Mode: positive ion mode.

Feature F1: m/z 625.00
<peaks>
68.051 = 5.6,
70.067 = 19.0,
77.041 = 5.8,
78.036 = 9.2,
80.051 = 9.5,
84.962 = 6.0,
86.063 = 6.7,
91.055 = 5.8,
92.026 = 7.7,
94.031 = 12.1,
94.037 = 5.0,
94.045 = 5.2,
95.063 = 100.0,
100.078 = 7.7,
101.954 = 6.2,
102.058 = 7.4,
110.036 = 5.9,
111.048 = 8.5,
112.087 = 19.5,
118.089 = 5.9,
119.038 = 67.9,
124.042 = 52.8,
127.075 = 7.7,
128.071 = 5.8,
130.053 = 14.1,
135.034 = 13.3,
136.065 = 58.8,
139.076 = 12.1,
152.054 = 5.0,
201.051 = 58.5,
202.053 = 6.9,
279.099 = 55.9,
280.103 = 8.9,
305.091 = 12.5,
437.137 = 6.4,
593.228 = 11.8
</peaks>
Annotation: Reads as inorganic or metal-containing ion. A better scan would help confirm this. Estimated probability 0.78. tR 0.6 min.

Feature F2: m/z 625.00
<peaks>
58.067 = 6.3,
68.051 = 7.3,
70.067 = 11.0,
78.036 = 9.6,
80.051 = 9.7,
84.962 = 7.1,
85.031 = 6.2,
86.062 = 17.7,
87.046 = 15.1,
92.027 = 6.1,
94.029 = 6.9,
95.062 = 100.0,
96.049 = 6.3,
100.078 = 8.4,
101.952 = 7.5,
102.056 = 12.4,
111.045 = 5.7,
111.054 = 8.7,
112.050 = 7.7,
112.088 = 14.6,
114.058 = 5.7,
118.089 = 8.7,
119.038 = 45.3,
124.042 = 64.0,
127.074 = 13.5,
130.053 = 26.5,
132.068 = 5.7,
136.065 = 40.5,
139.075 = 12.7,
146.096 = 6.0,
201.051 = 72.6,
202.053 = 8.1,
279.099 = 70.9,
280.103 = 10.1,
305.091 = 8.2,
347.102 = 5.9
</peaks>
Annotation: Reads as inorganic or metal-containing ion. A better scan would help confirm this. Estimated probability 0.78. tR 0.6 min.

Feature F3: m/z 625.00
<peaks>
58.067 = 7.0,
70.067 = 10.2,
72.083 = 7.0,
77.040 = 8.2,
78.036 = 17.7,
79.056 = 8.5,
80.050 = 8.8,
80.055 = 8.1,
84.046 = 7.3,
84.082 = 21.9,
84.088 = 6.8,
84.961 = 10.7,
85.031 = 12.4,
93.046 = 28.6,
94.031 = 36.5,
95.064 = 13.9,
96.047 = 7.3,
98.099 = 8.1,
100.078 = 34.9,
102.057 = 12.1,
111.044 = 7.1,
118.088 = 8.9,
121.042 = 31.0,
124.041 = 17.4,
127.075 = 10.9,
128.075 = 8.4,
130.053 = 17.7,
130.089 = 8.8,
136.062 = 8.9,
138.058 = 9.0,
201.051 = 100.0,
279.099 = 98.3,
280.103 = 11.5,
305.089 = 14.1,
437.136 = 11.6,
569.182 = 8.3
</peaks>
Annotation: Reads as inorganic or metal-containing ion. A better scan would help confirm this. Estimated probability 0.78. tR 0.7 min.

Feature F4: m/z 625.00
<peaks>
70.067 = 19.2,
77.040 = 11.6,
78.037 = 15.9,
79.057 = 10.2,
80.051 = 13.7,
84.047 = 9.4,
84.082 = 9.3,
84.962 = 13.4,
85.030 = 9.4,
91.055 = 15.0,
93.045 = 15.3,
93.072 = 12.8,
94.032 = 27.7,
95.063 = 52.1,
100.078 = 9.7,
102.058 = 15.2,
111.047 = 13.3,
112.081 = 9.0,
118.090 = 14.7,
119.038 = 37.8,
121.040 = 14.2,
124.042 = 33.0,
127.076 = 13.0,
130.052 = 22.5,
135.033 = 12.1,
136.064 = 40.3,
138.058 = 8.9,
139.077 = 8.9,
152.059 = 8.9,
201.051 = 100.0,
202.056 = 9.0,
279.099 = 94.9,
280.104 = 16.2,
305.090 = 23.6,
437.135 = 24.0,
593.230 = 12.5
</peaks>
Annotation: Reads as inorganic or metal-containing ion. A better scan would help confirm this. Estimated probability 0.78. tR 0.7 min.

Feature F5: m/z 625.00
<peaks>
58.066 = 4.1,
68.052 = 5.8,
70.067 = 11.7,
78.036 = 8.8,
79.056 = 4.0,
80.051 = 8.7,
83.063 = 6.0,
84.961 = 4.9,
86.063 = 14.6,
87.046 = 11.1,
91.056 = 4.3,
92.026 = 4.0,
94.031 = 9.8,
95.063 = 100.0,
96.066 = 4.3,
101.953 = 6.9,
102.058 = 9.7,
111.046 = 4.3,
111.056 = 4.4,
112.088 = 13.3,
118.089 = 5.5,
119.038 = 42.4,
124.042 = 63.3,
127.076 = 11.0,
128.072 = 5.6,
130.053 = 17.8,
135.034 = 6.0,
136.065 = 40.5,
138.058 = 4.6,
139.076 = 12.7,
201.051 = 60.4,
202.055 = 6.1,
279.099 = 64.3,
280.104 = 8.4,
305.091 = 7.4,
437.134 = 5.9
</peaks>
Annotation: Reads as inorganic or metal-containing ion. A better scan would help confirm this. Estimated probability 0.78. tR 0.6 min.

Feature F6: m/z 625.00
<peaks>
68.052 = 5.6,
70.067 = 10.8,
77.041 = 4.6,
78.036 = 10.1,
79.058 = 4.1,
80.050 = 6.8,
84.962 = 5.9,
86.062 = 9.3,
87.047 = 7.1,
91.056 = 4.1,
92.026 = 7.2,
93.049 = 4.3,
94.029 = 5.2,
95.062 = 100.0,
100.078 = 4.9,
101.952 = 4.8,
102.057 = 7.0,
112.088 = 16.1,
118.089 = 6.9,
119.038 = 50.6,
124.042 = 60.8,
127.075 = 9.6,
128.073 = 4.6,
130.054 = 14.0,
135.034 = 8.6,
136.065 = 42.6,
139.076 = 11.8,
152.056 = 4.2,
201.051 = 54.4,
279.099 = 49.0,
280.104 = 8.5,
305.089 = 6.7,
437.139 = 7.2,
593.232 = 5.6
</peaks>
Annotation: Reads as inorganic or metal-containing ion. A better scan would help confirm this. Estimated probability 0.78. tR 0.6 min.

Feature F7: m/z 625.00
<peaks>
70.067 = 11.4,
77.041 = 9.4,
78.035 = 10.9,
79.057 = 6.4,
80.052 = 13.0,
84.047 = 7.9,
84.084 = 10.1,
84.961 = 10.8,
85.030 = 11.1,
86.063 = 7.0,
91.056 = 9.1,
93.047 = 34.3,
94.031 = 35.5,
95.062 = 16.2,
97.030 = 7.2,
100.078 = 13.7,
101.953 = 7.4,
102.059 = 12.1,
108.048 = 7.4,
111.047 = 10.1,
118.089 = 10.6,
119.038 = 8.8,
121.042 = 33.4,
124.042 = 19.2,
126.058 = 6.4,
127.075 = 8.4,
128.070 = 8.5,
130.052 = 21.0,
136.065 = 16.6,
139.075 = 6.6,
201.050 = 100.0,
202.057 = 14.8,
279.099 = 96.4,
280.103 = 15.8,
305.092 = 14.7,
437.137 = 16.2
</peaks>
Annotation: Reads as inorganic or metal-containing ion. A better scan would help confirm this. Estimated probability 0.78. tR 0.7 min.

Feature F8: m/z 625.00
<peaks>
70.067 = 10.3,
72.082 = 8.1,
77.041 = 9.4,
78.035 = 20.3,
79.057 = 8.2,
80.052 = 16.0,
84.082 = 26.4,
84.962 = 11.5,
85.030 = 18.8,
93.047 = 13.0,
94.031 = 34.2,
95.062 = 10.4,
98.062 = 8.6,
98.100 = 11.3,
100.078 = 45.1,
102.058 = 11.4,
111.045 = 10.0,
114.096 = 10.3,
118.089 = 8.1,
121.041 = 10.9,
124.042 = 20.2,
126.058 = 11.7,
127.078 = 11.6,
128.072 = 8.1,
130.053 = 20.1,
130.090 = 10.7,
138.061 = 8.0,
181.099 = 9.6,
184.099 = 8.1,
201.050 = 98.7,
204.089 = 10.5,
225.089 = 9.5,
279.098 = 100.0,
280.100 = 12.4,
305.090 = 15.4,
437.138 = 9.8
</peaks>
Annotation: Reads as inorganic or metal-containing ion. A better scan would help confirm this. Estimated probability 0.78. tR 0.7 min.

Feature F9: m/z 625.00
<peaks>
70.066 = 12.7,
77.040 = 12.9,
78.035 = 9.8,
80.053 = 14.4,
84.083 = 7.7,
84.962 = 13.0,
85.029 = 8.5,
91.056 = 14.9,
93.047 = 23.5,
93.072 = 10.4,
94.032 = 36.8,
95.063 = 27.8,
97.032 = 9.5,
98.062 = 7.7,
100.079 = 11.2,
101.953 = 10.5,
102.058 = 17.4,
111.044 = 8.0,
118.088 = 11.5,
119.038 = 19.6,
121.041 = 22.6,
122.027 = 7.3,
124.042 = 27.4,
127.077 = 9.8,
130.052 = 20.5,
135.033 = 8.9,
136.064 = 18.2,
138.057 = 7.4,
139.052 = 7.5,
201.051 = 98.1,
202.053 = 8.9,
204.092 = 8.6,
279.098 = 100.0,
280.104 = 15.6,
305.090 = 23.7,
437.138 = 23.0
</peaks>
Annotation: Reads as inorganic or metal-containing ion. A better scan would help confirm this. Estimated probability 0.78. tR 0.7 min.

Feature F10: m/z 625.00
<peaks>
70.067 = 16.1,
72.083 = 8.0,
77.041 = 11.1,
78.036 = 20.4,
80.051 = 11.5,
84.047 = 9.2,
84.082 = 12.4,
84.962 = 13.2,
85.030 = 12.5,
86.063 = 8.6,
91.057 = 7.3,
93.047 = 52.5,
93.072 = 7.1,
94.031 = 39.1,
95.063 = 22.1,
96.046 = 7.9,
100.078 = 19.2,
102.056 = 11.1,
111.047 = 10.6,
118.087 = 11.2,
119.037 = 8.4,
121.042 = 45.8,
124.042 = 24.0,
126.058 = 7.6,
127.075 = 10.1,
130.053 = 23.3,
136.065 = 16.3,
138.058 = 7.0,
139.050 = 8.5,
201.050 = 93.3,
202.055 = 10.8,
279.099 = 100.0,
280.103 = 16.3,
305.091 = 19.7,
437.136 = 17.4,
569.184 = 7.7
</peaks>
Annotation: Reads as inorganic or metal-containing ion. A better scan would help confirm this. Estimated probability 0.78. tR 0.7 min.

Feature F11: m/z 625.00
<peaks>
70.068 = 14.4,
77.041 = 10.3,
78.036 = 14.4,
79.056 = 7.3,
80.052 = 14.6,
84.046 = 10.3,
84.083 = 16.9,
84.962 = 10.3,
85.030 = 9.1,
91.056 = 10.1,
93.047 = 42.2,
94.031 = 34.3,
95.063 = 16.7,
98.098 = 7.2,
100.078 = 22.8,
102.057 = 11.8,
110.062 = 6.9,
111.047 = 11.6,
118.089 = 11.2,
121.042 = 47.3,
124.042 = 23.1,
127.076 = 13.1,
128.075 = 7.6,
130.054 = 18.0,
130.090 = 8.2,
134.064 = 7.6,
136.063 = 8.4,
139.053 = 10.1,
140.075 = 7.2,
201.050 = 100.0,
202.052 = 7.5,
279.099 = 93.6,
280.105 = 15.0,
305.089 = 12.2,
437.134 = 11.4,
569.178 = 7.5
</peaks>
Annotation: Reads as inorganic or metal-containing ion. A better scan would help confirm this. Estimated probability 0.78. tR 0.7 min.

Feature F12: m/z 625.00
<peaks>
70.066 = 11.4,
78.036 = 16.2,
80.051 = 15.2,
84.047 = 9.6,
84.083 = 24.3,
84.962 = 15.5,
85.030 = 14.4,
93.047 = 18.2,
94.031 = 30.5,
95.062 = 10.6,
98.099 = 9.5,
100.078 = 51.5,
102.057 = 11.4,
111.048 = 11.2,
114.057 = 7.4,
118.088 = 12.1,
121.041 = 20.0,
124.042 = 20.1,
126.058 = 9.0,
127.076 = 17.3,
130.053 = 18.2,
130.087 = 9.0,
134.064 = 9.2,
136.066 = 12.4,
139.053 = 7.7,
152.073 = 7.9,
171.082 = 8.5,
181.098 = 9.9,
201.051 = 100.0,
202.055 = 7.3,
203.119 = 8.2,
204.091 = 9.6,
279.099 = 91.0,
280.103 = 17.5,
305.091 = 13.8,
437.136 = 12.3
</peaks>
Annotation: Reads as inorganic or metal-containing ion. A better scan would help confirm this. Estimated probability 0.78. tR 0.7 min.

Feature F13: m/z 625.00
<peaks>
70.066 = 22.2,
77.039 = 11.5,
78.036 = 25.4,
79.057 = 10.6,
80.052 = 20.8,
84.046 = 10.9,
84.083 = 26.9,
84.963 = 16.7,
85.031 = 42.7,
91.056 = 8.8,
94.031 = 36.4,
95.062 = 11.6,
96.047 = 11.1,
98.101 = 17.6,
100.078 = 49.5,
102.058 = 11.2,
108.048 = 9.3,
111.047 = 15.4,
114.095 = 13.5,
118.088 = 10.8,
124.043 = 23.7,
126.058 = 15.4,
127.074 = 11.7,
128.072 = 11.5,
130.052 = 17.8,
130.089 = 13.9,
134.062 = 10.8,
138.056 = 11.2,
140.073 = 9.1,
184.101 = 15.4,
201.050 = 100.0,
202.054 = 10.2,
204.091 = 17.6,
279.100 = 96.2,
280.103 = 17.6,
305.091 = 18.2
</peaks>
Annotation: Reads as inorganic or metal-containing ion. A better scan would help confirm this. Estimated probability 0.78. tR 0.7 min.

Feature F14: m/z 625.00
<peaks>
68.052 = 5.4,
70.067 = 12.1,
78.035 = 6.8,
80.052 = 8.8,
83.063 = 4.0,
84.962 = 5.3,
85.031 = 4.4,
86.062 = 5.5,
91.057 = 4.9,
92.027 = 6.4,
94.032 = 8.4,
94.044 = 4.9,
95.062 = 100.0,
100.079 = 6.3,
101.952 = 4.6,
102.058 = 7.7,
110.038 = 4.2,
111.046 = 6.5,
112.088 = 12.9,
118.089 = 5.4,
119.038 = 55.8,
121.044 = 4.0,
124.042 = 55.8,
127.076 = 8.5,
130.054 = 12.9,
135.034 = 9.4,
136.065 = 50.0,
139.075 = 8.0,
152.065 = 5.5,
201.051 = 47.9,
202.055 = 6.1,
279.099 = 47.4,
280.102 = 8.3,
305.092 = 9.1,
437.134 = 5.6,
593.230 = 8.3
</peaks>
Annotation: Reads as inorganic or metal-containing ion. A better scan would help confirm this. Estimated probability 0.78. tR 0.6 min.

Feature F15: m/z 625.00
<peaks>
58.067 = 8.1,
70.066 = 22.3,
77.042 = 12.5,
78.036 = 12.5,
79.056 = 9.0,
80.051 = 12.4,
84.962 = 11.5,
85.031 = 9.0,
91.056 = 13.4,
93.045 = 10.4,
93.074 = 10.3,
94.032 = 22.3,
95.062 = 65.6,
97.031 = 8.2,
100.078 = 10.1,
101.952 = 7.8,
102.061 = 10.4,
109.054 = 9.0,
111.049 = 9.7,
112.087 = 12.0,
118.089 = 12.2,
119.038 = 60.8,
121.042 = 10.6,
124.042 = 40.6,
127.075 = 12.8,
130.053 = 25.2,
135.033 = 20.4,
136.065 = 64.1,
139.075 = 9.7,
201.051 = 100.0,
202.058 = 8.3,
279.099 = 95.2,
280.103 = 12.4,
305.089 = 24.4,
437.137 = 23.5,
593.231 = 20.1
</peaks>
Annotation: Reads as inorganic or metal-containing ion. A better scan would help confirm this. Estimated probability 0.78. tR 0.7 min.

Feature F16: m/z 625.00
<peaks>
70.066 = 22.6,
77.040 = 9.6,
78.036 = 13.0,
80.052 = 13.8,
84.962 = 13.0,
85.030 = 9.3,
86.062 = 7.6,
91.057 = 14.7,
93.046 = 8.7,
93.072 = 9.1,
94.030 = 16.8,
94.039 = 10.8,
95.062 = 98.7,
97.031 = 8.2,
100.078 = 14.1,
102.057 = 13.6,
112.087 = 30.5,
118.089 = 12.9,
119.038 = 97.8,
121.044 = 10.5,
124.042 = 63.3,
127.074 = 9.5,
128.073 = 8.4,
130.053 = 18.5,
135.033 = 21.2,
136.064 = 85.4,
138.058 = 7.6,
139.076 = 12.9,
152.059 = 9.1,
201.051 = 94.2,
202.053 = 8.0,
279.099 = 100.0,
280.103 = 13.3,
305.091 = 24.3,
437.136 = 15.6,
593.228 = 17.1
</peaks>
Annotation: Reads as inorganic or metal-containing ion. A better scan would help confirm this. Estimated probability 0.78. tR 0.6 min.

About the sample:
Source given for the study: cover crops
Preparation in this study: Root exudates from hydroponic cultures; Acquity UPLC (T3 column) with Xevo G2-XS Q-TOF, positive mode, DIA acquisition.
Setting: hydroponic
Material: root exudate
Method: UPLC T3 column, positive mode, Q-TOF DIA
Study: CoverCrop RootExudates LCMS/MS DIA
